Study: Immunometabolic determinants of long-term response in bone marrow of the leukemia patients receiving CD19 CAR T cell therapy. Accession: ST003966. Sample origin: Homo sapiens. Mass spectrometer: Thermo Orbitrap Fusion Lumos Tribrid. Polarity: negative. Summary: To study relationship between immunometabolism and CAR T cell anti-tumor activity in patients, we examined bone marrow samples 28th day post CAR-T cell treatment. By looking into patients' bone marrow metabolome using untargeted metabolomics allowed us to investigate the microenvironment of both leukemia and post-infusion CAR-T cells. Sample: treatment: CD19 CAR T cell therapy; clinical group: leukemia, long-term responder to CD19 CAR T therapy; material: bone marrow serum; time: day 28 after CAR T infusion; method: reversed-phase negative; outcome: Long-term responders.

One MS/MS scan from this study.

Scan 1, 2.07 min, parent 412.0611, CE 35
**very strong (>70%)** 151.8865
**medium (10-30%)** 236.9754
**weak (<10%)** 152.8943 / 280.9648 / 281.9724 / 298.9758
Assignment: Likely inorganic or metal-containing ion. (p = 0.80)
